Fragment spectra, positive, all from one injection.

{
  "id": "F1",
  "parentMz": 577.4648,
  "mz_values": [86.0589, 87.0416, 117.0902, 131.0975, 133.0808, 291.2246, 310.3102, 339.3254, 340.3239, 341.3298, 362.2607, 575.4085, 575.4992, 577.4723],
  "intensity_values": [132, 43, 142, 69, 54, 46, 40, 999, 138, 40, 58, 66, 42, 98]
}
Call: Tentative composition C32H65O8+. This scan alone may not settle the call. Retention time: 516 s.
Annotated peaks: 339.3254 C22H43O2+; 117.0902 C6H13O2+
Structure candidates for C32H64O8 [M+H]+, most likely first: 0.15 CCCCCCCCCCCCCCCCCC(=O)OCCCCOCCOCCOCCOCCOCCO; 0.85 something else

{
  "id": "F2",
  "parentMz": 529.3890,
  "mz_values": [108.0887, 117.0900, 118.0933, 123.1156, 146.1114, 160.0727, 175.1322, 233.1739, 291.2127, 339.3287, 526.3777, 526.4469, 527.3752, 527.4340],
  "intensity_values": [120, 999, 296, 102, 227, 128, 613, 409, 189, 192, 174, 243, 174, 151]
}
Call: Tentative composition C33H53O5+. This scan alone may not settle the call. Retention time: 517 s.
Annotated peaks: 233.1739 C12H25O4+; 175.1322 C9H19O3+; 123.1156 C9H15+; 117.0900 C6H13O2+

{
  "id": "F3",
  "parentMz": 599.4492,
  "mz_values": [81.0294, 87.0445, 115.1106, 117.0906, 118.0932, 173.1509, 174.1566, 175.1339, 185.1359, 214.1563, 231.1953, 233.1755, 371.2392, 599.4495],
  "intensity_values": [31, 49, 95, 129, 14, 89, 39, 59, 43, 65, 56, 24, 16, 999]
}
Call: Tentative composition C32H64NaO8+. This scan alone may not settle the call. Retention time: 518 s.
Annotated peaks: 599.4495 C32H64NaO8+ (precursor); 371.2392 C18H36NaO6+; 231.1953 C13H27O3+; 117.0906 C6H13O2+; 115.1106 C7H15O+; 87.0445 C4H7O2+

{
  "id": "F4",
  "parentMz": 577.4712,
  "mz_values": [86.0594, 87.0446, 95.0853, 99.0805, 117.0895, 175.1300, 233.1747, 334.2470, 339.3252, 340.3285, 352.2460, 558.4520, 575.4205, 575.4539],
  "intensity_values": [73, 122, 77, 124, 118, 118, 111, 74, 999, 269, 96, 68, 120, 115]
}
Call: Tentative composition C38H61N2O2+. This scan alone may not settle the call. Retention time: 518 s.
Annotated peaks: 339.3252 C22H43O2+; 233.1747 C15H23NO+•; 117.0895 C6H13O2+; 99.0805 C6H11O+; 95.0853 C7H11+; 87.0446 C4H7O2+; 86.0594 C4H8NO+
Structure candidates for C38H60N2O2 [M+H]+, most likely first: 0.19 CC12CCC3C(CCC4CC(O)CCC43C)C1CCC2=NN=C1CCC2C3CCC4CC(O)CCC4(C)C3CCC12C; 0.12 CC12CCC3C(CCC4CC(=NN=C5CCC6(C)C(CCC7C8CCC(O)C8(C)CCC76)C5)CCC43C)C1CCC2O; 0.69 something else

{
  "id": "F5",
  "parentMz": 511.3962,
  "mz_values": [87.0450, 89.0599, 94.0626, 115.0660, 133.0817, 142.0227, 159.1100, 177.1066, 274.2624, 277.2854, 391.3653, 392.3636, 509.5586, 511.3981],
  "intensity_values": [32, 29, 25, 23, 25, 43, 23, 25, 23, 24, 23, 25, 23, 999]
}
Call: Tentative composition C28H56NaO6+. Retention time: 519 s.

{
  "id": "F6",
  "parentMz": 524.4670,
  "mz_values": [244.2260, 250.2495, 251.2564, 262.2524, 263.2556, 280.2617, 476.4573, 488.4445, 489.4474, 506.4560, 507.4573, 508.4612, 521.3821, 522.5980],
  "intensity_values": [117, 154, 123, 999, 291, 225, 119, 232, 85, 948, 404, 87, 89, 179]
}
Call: Tentatively the lipid Cer 32:2;O3 (C32H61NO4, [M+H]+). This scan alone may not settle the call. Retention time: 520 s.
Annotated peaks: 506.4560 C32H60NO3+ loss of H2O; 488.4445 C32H58NO2+ loss of 2 H2O; 280.2617 C18H34NO+; 262.2524 C18H32N+; 244.2260 C14H30NO2+

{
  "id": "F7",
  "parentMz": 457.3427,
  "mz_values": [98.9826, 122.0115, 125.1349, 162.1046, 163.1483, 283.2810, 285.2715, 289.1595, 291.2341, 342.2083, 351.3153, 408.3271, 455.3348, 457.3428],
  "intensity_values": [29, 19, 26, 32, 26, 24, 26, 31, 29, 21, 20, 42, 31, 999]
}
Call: Tentative composition C28H45N2O3+. This scan alone may not settle the call. Retention time: 525 s.

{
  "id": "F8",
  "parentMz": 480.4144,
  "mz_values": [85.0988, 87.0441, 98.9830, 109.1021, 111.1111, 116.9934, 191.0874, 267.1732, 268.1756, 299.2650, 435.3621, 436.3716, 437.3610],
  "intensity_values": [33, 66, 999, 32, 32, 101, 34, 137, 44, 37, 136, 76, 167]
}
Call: C26H59NO4P+; most likely C26H55O4P as [M+NH4]+. No structure assigned. This scan alone may not settle the call. Retention time: 525 s.
Annotated peaks: 98.9830 H4O4P+
Structure candidates for C26H55O4P [M+NH4]+, most likely first: 0.26 didodecyl ethyl phosphate, CCCCCCCCCCCCOP(=O)(OCC)OCCCCCCCCCCCC; 0.74 something else

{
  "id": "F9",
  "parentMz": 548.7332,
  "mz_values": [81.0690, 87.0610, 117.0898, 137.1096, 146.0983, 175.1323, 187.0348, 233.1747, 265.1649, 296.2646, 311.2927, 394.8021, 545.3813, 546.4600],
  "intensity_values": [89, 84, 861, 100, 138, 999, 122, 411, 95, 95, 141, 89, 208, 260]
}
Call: Small ions: 81.0690 C6H9+. No confident formula. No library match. Retention time: 525 s.

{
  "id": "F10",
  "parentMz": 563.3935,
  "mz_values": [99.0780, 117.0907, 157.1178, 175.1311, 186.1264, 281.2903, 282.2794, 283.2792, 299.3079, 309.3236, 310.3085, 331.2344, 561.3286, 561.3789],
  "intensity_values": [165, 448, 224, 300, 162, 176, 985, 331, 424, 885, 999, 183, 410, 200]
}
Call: Tentative composition C33H55O7+. This scan alone may not settle the call. Some main peaks are unassigned, so the spectrum may be mixed. Retention time: 527 s.

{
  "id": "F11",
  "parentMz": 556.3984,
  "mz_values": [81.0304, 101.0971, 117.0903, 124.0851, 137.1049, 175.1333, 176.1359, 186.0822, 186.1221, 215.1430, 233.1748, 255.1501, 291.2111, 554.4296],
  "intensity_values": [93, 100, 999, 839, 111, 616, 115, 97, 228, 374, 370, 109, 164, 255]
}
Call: Tentative composition C34H54NO5+. This scan alone may not settle the call. Retention time: 528 s.
Annotated peaks: 291.2111 C22H27+; 233.1748 C12H25O4+; 215.1430 C15H19O+; 175.1333 C9H19O3+; 117.0903 C6H13O2+

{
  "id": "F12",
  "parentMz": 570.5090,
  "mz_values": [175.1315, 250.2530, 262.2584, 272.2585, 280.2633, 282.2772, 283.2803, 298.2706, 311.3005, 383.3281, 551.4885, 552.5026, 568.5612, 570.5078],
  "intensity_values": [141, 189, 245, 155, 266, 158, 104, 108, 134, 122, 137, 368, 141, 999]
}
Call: Tentative composition C34H68NO5+. Retention time: 528 s.

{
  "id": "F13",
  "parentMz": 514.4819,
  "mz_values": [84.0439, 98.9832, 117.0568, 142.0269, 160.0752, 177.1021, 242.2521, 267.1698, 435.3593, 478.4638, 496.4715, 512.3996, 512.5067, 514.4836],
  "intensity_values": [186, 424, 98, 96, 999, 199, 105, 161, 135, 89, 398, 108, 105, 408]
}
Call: Tentative composition C31H64NO4+. Retention time: 529 s.

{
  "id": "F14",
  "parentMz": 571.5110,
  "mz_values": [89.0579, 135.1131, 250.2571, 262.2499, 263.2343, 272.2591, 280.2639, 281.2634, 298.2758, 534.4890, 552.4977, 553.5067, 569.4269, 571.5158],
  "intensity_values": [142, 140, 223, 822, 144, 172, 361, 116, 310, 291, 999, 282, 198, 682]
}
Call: Tentatively the lipid Cer 34:1;O4 (C34H67NO5, [M+H]+). The selected precursor is its M+1 isotope peak. Retention time: 530 s.

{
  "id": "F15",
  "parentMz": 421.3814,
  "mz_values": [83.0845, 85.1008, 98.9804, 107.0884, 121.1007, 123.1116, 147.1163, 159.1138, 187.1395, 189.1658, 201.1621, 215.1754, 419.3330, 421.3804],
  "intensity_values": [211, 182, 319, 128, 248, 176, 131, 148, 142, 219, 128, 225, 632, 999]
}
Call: Tentative composition C31H49+. This scan alone may not settle the call. Retention time: 532 s.

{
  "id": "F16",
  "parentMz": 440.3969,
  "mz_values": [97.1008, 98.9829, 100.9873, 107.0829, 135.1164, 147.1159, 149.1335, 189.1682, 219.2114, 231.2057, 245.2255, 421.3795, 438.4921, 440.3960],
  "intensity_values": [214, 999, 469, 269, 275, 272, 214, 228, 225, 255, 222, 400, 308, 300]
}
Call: Small ions: 147.1159 C11H15+, 135.1164 C10H15+, 97.1008 C7H13+. No confident formula. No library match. Retention time: 532 s.

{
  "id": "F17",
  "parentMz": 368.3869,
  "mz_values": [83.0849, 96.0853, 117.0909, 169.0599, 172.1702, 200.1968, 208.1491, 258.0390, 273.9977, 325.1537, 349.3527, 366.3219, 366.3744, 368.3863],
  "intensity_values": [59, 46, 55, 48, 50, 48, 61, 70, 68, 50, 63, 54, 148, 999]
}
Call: Tentative composition C24H50NO+. This scan alone may not settle the call. Retention time: 532 s.

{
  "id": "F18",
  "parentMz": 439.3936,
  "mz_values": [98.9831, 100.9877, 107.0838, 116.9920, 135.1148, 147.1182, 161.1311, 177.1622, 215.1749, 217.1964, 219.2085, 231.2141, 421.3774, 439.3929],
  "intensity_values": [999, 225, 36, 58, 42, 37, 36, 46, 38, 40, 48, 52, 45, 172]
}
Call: Composition C31H51O+; not identified further. This scan alone may not settle the call. Some main peaks are unassigned, so the spectrum may be mixed. Retention time: 533 s.

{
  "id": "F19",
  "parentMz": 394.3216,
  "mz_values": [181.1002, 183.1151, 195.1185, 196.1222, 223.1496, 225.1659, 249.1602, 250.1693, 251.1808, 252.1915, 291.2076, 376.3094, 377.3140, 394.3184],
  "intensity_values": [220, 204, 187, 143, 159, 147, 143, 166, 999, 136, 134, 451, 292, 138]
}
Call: Mass differences fit H2O to 376.3094. No confident formula. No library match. Retention time: 533 s.

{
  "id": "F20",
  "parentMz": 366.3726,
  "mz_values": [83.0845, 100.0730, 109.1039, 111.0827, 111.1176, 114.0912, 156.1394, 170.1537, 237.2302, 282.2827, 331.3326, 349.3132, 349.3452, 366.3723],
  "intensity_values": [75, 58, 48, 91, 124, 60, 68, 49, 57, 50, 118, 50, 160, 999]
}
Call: Probably FA 24:1 amide, C24H47NO, as [M+H]+. Retention time: 534 s.

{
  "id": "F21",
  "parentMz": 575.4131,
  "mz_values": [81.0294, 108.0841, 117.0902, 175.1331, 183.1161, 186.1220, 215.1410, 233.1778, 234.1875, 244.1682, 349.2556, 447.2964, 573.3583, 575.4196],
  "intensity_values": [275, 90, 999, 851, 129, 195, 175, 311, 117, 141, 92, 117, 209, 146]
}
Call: No confident formula. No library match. Retention time: 536 s.

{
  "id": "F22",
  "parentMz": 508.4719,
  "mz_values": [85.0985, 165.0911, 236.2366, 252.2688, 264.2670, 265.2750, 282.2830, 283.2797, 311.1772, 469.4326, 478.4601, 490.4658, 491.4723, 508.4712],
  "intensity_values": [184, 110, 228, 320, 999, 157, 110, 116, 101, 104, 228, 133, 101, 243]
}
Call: Probably Cer 32:2;O2, C32H61NO3, as [M+H]+. Retention time: 537 s.
Annotated peaks: 508.4712 C32H62NO3+ (precursor); 478.4601 C31H60NO2+ loss of CH2O; 264.2670 C18H34N+; 252.2688 C17H34N+; 236.2366 C16H30N+; 165.0911 C10H13O2+

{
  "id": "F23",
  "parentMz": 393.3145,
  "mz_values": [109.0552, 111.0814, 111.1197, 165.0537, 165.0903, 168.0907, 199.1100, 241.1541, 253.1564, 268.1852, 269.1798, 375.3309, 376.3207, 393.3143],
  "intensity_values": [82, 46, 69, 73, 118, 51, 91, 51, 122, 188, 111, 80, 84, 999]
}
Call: Tentative composition C28H41O+. This scan alone may not settle the call. Retention time: 539 s.

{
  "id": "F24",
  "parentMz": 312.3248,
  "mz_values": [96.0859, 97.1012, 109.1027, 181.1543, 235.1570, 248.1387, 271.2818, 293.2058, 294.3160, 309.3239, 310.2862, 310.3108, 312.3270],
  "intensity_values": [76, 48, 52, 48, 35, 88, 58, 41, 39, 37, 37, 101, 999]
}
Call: Tentative composition C20H42NO+. Retention time: 540 s.

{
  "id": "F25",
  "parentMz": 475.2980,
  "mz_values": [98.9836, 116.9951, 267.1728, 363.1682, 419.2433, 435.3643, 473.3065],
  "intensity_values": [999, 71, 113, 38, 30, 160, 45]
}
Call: Tentative composition C28H44O4P+. This scan alone may not settle the call. Retention time: 540 s.
Annotated peaks: 267.1728 C19H23O+; 98.9836 H4O4P+

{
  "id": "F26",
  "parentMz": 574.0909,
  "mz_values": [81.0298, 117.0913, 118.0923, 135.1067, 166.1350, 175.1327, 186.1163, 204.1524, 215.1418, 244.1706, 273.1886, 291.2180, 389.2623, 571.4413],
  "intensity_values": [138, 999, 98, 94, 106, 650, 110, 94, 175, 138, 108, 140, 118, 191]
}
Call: Small ions: 117.0913 C6H13O2+. No confident formula. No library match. Retention time: 540 s.

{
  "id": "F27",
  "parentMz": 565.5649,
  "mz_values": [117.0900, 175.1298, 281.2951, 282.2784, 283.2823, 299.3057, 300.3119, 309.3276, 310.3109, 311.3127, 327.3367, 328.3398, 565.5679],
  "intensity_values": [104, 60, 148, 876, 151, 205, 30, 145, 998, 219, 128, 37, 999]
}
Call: [M+H]+ of C36H72N2O2; probably N-[2-(hexadecanoylamino)ethyl]octadecanamide, CCCCCCCCCCCCCCCCCC(=O)NCCNC(=O)CCCCCCCCCCCCCCC or a near isomer. Likely class: Fatty Acyls. Retention time: 541 s.
Annotated peaks: 565.5679 C36H73N2O2+ (precursor); 327.3367 C20H43N2O+; 310.3109 C20H40NO+; 299.3057 C18H39N2O+; 282.2784 C18H36NO+; 281.2951 C18H37N2+; 117.0900 C6H13O2+
Structure candidates for C36H72N2O2 [M+H]+, most likely first: 0.73 N-[2-(hexadecanoylamino)ethyl]octadecanamide, CCCCCCCCCCCCCCCCCC(=O)NCCNC(=O)CCCCCCCCCCCCCCC; 0.27 something else

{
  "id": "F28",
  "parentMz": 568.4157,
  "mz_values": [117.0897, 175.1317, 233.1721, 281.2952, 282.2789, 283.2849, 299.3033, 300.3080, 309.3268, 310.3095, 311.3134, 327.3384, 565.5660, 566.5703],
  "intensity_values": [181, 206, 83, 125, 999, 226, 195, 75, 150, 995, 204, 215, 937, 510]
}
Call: Tentative composition C32H58NO7+. This scan alone may not settle the call. Retention time: 542 s.

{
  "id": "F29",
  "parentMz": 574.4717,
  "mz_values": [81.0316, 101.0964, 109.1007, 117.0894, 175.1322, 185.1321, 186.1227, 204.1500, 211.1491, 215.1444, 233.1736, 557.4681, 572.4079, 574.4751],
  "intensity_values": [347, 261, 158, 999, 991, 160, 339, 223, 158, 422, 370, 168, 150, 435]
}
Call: Small ions: 109.1007 C8H13+, 101.0964 C6H13O+. No confident formula. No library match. Retention time: 542 s.

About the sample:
Organism: Homo sapiens
Mass spectrometer: maXis
Study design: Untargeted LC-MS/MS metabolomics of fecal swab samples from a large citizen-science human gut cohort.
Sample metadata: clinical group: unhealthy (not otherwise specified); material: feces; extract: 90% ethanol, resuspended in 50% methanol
Data set: AmericanGut3K dataset
